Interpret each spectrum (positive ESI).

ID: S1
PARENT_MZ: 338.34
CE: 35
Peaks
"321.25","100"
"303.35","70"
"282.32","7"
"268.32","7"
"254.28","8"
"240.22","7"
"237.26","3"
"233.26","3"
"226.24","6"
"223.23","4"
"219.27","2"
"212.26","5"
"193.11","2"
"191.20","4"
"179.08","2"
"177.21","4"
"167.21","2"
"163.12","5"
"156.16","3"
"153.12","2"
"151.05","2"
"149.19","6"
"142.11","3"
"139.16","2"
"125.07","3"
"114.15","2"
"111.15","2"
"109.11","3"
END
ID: Composition C22H44NO+; not identified further. A better scan would help confirm this. RT = 42.0 min

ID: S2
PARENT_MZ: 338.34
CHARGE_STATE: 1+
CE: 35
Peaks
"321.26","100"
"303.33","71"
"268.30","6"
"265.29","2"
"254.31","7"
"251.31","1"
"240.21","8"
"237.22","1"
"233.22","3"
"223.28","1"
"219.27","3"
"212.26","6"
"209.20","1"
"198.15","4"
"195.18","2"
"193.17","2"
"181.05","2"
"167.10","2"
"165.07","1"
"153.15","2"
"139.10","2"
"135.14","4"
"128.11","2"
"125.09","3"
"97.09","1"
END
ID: Composition C22H44NO+; not identified further. A better scan would help confirm this. RT = 42.0 min

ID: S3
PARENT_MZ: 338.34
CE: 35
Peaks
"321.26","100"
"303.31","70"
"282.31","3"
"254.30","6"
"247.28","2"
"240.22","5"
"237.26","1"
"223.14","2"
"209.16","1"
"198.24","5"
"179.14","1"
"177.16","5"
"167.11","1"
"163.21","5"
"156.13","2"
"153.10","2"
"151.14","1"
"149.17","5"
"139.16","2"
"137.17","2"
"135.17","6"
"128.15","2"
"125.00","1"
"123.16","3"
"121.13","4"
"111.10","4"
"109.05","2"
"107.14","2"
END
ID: Composition C22H44NO+; not identified further. A better scan would help confirm this. RT = 42.0 min

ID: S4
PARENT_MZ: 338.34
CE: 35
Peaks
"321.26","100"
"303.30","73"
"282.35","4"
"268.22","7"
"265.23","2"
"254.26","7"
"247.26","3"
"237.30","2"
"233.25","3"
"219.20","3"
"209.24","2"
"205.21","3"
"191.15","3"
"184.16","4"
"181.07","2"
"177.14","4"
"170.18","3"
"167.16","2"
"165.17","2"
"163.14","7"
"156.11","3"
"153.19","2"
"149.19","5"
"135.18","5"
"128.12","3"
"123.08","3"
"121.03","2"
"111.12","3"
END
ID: Composition C22H44NO+; not identified further. A better scan would help confirm this. RT = 42.1 min

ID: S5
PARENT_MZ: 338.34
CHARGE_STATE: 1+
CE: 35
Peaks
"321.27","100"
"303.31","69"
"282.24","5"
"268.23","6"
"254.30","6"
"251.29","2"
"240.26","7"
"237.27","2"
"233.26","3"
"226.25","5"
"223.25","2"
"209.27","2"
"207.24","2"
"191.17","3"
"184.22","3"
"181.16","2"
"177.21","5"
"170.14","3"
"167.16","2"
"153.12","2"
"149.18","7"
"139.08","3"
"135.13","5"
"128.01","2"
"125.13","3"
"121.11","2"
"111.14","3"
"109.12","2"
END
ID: Composition C22H44NO+; not identified further. A better scan would help confirm this. RT = 42.1 min

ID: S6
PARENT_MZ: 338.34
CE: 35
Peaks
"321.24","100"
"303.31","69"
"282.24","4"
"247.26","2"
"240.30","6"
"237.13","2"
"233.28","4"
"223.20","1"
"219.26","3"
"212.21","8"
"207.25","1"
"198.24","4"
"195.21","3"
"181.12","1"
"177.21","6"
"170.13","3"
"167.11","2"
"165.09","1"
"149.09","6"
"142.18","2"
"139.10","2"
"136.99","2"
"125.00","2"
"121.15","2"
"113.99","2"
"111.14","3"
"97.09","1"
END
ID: Composition C22H44NO+; not identified further. A better scan would help confirm this. RT = 42.1 min

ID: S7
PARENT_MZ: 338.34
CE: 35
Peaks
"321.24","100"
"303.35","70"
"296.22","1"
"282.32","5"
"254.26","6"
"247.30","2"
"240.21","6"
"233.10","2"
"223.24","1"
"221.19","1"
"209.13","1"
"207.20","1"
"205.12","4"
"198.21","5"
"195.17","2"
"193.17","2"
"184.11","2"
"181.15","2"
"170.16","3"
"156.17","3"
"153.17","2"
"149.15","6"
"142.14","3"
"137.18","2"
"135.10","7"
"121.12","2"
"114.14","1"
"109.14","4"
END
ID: Composition C22H44NO+; not identified further. A better scan would help confirm this. RT = 42.2 min

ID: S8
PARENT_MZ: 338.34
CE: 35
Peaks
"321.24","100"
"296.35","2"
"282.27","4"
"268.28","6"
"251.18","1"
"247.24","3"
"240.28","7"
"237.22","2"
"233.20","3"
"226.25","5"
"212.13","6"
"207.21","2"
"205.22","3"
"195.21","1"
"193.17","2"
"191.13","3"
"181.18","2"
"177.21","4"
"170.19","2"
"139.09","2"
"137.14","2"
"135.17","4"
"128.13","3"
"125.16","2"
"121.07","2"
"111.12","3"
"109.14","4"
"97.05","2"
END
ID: Composition C22H44NO+; not identified further. A better scan would help confirm this. RT = 42.2 min

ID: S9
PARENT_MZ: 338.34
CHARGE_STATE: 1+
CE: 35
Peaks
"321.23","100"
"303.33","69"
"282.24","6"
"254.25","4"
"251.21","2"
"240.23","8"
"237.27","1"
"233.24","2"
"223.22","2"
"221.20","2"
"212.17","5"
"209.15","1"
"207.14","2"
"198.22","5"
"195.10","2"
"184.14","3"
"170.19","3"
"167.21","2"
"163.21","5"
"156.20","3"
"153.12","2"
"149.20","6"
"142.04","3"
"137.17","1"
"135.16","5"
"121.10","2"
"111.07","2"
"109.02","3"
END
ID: Composition C22H44NO+; not identified further. A better scan would help confirm this. RT = 42.2 min

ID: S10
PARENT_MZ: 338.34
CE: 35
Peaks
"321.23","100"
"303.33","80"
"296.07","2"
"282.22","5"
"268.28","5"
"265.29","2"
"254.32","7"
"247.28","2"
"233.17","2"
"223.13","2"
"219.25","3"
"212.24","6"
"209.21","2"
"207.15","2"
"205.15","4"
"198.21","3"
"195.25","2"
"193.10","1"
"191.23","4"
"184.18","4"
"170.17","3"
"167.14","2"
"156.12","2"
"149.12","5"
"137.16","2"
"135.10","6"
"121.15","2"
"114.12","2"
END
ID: Tentative composition C22H44NO+. A better scan would help confirm this. RT = 42.3 min

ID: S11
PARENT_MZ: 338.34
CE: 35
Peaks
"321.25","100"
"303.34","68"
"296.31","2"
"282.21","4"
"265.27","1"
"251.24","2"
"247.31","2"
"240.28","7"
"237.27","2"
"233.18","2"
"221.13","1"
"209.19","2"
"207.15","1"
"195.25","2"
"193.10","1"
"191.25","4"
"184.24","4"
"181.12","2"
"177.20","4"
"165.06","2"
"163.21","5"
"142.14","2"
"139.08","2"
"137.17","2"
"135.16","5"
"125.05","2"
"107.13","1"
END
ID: Tentative composition C22H44NO+. A better scan would help confirm this. RT = 42.3 min

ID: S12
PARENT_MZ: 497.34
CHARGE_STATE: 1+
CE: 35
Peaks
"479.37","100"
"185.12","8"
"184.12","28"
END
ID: Tentative composition C24H51NO7P+. What was isolated is the M+1 isotope of that ion. RT = 42.9 min

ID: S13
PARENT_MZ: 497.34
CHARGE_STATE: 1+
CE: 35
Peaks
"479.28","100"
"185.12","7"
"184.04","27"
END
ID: Tentative composition C24H51NO7P+. What was isolated is the M+1 isotope of that ion. RT = 43.0 min

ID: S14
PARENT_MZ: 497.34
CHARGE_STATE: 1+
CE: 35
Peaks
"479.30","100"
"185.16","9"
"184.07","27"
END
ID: Tentative composition C24H51NO7P+. What was isolated is the M+1 isotope of that ion. RT = 43.0 min

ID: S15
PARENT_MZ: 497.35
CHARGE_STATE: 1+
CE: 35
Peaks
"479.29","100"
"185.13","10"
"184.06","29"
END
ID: Tentative composition C24H51NO7P+. What was isolated is the M+1 isotope of that ion. RT = 43.0 min

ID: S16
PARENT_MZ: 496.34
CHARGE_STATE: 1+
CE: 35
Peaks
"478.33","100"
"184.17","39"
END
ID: Tentative composition C24H51NO7P+. Class: Glycerophospholipids. A better scan would help confirm this. RT = 43.1 min

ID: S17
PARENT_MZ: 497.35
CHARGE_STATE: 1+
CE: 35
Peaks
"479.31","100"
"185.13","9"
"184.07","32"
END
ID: Tentative composition C24H51NO7P+. What was isolated is the M+1 isotope of that ion. RT = 43.1 min

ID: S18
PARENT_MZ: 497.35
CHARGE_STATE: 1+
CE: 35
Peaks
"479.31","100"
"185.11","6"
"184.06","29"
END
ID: Tentative composition C24H51NO7P+. What was isolated is the M+1 isotope of that ion. RT = 43.1 min

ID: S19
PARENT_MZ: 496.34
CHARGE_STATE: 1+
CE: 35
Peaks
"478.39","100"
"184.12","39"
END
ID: Tentative composition C24H51NO7P+. A better scan would help confirm this. RT = 43.1 min

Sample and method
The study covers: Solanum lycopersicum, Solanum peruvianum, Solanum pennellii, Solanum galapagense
Instrument: LTQ-FT (Thermo Fisher Scientific)
Sample metadata: organism: Solanum pimpinellifolium; tissue: fruit; cultivar: LA1589
Title: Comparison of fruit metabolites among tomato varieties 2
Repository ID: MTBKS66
